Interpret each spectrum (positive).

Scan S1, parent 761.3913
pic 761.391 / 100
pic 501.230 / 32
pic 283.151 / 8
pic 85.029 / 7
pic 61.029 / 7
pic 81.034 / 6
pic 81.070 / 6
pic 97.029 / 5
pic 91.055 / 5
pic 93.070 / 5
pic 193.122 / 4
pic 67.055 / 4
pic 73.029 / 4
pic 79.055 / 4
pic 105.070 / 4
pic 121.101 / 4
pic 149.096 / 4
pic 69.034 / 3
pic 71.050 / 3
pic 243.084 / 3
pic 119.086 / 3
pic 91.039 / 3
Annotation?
C35H62NaO16+; most likely C35H62O16 as [M+Na]+. No structure assigned. (p = 0.75). CE 27.5.
Assigned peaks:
- m/z 61.029 C2H5O2+
- m/z 67.055 C5H7+
- m/z 69.034 C4H5O+
- m/z 71.050 C4H7O+
- m/z 73.029 C3H5O2+
- m/z 79.055 C6H7+
- m/z 81.034 C5H5O+
- m/z 81.070 C6H9+
- m/z 85.029 C4H5O2+
- m/z 91.039 C3H7O3+
- m/z 91.055 C7H7+
- m/z 93.070 C7H9+
- m/z 97.029 C5H5O2+
- m/z 105.070 C8H9+
- m/z 119.086 C9H11+
- m/z 121.101 C9H13+
- m/z 149.096 C10H13O+
- m/z 193.122 C12H17O2+
- m/z 243.084 C9H16NaO6+
- m/z 283.151 C13H24NaO5+
- m/z 501.230 C22H38NaO11+
- m/z 761.391 precursor

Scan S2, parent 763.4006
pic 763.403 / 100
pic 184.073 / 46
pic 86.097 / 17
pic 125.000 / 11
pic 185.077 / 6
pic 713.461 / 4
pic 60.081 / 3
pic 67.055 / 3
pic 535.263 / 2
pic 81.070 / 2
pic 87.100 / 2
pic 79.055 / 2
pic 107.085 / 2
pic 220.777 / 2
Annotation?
Small ions: 86.097 C5H12N+, 67.055 C5H7+, 60.081 C3H10N+. No confident formula. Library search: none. CE 27.5.

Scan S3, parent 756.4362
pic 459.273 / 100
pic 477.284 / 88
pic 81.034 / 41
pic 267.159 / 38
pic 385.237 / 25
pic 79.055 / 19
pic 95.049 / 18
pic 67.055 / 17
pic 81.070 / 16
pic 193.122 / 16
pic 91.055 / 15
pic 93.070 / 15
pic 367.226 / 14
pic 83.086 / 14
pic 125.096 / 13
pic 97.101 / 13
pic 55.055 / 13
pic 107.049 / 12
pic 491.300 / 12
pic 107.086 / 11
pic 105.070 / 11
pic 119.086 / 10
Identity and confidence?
Small ions: 125.096 C8H13O+, 119.086 C9H11+, 107.086 C8H11+, 107.049 C7H7O+, 105.070 C8H9+, 97.101 C7H13+, 95.049 C6H7O+, 93.070 C7H9+, 91.055 C7H7+, 83.086 C6H11+, 81.070 C6H9+, 81.034 C5H5O+, 79.055 C6H7+. No confident formula. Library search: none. CE 27.5.

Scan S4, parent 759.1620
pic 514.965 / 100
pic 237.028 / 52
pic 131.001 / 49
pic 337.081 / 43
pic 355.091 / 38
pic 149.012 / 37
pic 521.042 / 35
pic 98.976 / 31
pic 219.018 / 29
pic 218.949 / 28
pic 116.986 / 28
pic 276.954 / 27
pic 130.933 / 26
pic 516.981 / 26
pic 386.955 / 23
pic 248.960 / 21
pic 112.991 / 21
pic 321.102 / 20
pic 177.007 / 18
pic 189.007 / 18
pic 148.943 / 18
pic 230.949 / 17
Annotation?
No confident formula. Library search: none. CE 27.5.

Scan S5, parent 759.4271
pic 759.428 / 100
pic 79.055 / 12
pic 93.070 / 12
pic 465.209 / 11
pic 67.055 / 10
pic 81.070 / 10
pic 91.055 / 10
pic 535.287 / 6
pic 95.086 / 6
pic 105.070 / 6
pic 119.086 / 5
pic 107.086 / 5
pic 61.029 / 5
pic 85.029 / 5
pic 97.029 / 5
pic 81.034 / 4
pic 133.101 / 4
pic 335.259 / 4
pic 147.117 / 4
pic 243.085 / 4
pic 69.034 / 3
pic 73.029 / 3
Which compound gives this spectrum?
C40H64NaO12+; most likely C40H64O12 as [M+Na]+. No structure assigned. (p = 0.75). CE 27.5.
Assigned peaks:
- m/z 61.029 C2H5O2+
- m/z 67.055 C5H7+
- m/z 69.034 C4H5O+
- m/z 73.029 C3H5O2+
- m/z 79.055 C6H7+
- m/z 81.034 C5H5O+
- m/z 81.070 C6H9+
- m/z 85.029 C4H5O2+
- m/z 91.055 C7H7+
- m/z 93.070 C7H9+
- m/z 95.086 C7H11+
- m/z 97.029 C5H5O2+
- m/z 105.070 C8H9+
- m/z 107.086 C8H11+
- m/z 119.086 C9H11+
- m/z 133.101 C10H13+
- m/z 147.117 C11H15+
- m/z 243.085 C9H16NaO6+
- m/z 335.259 C21H35O3+
- m/z 465.209 C22H34NaO9+
- m/z 535.287 C27H44NaO9+
- m/z 759.428 precursor
Chance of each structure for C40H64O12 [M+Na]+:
- Nonactin, CC1CC2CCC(O2)C(C)C(=O)OC(C)CC2CCC(O2)C(C)C(=O)OC(C)CC2CCC(O2)C(C)C(=O)OC(C)CC2CCC(O2)C(C)C(=O)O1, p=10%
- other, p=90%

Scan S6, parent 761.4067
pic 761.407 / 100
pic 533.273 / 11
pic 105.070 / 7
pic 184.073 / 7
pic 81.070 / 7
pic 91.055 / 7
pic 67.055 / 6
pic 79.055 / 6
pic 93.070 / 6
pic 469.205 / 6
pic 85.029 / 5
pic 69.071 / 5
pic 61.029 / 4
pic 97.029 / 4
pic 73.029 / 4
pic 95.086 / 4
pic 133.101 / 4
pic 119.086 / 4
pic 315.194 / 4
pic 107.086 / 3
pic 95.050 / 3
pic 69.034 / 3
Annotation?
Small ions: 133.101 C10H13+, 119.086 C9H11+, 107.086 C8H11+, 105.070 C8H9+, 95.086 C7H11+, 95.050 C6H7O+, 93.070 C7H9+, 91.055 C7H7+, 85.029 C4H5O2+, 81.070 C6H9+, 73.029 C3H5O2+. No confident formula. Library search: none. CE 27.5.

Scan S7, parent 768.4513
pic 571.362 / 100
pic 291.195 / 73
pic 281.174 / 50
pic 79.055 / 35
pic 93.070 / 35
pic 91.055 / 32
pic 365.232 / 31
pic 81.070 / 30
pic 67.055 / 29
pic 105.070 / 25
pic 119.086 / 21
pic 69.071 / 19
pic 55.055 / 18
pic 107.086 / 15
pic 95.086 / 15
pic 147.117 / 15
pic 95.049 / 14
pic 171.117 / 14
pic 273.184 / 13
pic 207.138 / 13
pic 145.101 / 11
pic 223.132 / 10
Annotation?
C40H66NO13+; most likely C40H62O13 as [M+NH4]+. No structure assigned. (p = 0.77). CE 27.5.
Assigned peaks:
- m/z 55.055 C4H7+
- m/z 67.055 C5H7+
- m/z 69.071 C5H9+
- m/z 79.055 C6H7+
- m/z 81.070 C6H9+
- m/z 91.055 C7H7+
- m/z 93.070 C7H9+
- m/z 95.049 C6H7O+
- m/z 95.086 C7H11+
- m/z 105.070 C8H9+
- m/z 107.086 C8H11+
- m/z 119.086 C9H11+
- m/z 145.101 C11H13+
- m/z 147.117 C11H15+
- m/z 171.117 C13H15+
- m/z 207.138 C13H19O2+
- m/z 223.132 C13H19O3+
- m/z 273.184 C18H25O2+
- m/z 281.174 C16H25O4+
- m/z 291.195 C18H27O3+
- m/z 365.232 C21H33O5+
- m/z 571.362 C34H51O7+ (C6H15NO6 lost)

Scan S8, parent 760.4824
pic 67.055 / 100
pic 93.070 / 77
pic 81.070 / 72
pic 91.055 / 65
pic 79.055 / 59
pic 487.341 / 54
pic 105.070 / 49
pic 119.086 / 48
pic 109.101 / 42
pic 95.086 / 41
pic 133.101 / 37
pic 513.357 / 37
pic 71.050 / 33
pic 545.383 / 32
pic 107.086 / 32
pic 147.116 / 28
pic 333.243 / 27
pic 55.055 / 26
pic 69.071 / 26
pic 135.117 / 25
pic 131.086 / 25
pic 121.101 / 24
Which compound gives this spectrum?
Small ions: 147.116 C11H15+, 135.117 C10H15+, 133.101 C10H13+, 131.086 C10H11+, 121.101 C9H13+, 119.086 C9H11+, 109.101 C8H13+, 107.086 C8H11+, 105.070 C8H9+, 95.086 C7H11+, 93.070 C7H9+, 91.055 C7H7+, 81.070 C6H9+, 79.055 C6H7+, 71.050 C4H7O+. No confident formula. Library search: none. CE 27.5.

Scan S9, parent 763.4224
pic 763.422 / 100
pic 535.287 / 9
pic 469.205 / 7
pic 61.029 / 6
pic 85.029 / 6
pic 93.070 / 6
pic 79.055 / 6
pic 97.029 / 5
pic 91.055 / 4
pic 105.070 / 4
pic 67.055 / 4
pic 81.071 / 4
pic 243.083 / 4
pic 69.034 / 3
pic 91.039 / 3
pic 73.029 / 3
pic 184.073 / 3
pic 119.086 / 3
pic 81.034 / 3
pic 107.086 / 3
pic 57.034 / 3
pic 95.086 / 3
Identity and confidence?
Small ions: 119.086 C9H11+, 107.086 C8H11+, 105.070 C8H9+, 97.029 C5H5O2+, 95.086 C7H11+, 93.070 C7H9+, 91.055 C7H7+, 91.039 C3H7O3+, 85.029 C4H5O2+, 81.071 C6H9+, 81.034 C5H5O+, 79.055 C6H7+, 73.029 C3H5O2+. No confident formula. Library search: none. CE 27.5.

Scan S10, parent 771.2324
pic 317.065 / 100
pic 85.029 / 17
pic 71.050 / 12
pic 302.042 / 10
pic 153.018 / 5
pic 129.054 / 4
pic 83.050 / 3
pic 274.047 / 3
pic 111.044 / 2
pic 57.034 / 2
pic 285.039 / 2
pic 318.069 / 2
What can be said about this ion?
Tentatively COc1cc(-c2oc3cc(OC4OC(COC5OC(C)C(O)C(O)C5O)C(O)C(O)C4O)cc(O)c3c(=O)c2OC2OC(C)C(O)C(O)C2O)ccc1O or a related isomer (C34H42O20, [M+H]+). Class: Flavonoids. (p = 0.52). CE 27.5.
Assigned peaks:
- m/z 71.050 C4H7O+
- m/z 85.029 C4H5O2+
- m/z 129.054 C6H9O3+
- m/z 153.018 C7H5O4+
- m/z 302.042 C15H10O7+•
- m/z 317.065 C16H13O7+

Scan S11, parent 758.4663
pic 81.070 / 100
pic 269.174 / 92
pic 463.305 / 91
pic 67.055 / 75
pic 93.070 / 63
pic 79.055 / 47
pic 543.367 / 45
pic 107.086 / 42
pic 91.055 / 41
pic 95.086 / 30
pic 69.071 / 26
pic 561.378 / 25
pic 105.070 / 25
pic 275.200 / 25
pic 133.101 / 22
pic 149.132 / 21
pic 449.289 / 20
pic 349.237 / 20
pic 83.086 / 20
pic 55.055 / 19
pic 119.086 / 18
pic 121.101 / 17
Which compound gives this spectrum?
Tentative composition C39H68NO13+. (p = 0.59). CE 27.5.
Assigned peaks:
- m/z 55.055 C4H7+
- m/z 67.055 C5H7+
- m/z 69.071 C5H9+
- m/z 79.055 C6H7+
- m/z 81.070 C6H9+
- m/z 83.086 C6H11+
- m/z 91.055 C7H7+
- m/z 93.070 C7H9+
- m/z 95.086 C7H11+
- m/z 105.070 C8H9+
- m/z 107.086 C8H11+
- m/z 119.086 C9H11+
- m/z 121.101 C9H13+
- m/z 133.101 C10H13+
- m/z 149.132 C11H17+
- m/z 269.174 C15H25O4+
- m/z 275.200 C18H27O2+
- m/z 349.237 C21H33O4+
- m/z 449.289 C26H41O6+
- m/z 463.305 C27H43O6+
- m/z 561.378 C33H53O7+ (C6H15NO6 lost)

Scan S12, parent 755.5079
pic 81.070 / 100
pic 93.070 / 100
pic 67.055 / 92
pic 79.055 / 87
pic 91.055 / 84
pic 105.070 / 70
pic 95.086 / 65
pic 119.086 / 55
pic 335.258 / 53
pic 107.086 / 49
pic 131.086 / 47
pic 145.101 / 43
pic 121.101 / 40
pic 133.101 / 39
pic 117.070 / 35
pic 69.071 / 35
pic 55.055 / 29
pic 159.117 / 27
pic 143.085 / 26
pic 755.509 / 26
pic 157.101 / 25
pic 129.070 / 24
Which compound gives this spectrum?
Small ions: 159.117 C12H15+, 157.101 C12H13+, 145.101 C11H13+, 143.085 C11H11+, 133.101 C10H13+, 131.086 C10H11+, 129.070 C10H9+, 121.101 C9H13+, 119.086 C9H11+, 117.070 C9H9+, 107.086 C8H11+, 105.070 C8H9+, 95.086 C7H11+, 93.070 C7H9+, 91.055 C7H7+, 81.070 C6H9+, 79.055 C6H7+. No confident formula. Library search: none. CE 27.5.

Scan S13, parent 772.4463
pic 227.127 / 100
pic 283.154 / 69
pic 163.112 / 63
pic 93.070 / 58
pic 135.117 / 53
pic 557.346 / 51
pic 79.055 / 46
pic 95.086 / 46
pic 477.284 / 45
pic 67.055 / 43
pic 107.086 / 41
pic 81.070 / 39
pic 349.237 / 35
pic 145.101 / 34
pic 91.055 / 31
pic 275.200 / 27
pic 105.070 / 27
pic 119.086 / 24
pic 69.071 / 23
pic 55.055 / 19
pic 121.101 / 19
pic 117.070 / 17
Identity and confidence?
C39H66NO14+; most likely C39H62O14 as [M+NH4]+. No structure assigned. (p = 0.82). CE 27.5.
Assigned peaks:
- m/z 55.055 C4H7+
- m/z 67.055 C5H7+
- m/z 69.071 C5H9+
- m/z 79.055 C6H7+
- m/z 81.070 C6H9+
- m/z 91.055 C7H7+
- m/z 93.070 C7H9+
- m/z 95.086 C7H11+
- m/z 105.070 C8H9+
- m/z 107.086 C8H11+
- m/z 117.070 C9H9+
- m/z 119.086 C9H11+
- m/z 121.101 C9H13+
- m/z 135.117 C10H15+
- m/z 145.101 C11H13+
- m/z 163.112 C11H15O+
- m/z 227.127 C12H19O4+
- m/z 275.200 C18H27O2+
- m/z 283.154 C15H23O5+
- m/z 349.237 C21H33O4+
- m/z 477.284 C27H41O7+

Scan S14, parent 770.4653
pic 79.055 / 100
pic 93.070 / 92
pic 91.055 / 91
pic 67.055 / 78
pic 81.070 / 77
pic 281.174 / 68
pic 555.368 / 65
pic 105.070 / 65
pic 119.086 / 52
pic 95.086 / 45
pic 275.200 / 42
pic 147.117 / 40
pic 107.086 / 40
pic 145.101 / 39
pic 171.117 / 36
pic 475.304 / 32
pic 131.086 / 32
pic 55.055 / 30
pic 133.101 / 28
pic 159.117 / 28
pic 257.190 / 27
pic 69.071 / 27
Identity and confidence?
Small ions: 171.117 C13H15+, 159.117 C12H15+, 147.117 C11H15+, 145.101 C11H13+, 133.101 C10H13+, 131.086 C10H11+, 119.086 C9H11+, 107.086 C8H11+, 105.070 C8H9+, 95.086 C7H11+, 93.070 C7H9+, 91.055 C7H7+, 81.070 C6H9+, 79.055 C6H7+. No confident formula. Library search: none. CE 27.5.

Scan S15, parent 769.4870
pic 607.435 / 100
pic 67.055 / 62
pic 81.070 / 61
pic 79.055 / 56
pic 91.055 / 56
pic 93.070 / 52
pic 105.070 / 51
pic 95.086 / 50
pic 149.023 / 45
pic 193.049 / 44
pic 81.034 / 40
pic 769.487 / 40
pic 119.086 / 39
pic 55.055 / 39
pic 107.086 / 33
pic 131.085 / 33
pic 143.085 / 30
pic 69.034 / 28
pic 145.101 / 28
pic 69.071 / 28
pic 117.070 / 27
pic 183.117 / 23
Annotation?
Precursor loses C6H10O5 to 607.435. Small ions: 145.101 C11H13+, 143.085 C11H11+, 131.085 C10H11+, 119.086 C9H11+, 117.070 C9H9+, 107.086 C8H11+, 105.070 C8H9+, 95.086 C7H11+, 93.070 C7H9+, 91.055 C7H7+, 81.070 C6H9+, 81.034 C5H5O+, 79.055 C6H7+. No confident formula. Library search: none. CE 27.5.

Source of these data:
Source given for the study: Dioscorea bulbifera
Acquired on: Q Exactive
Project: Reference metabolome of Dioscorea bulbifera, several tissues, redundant spectra removed
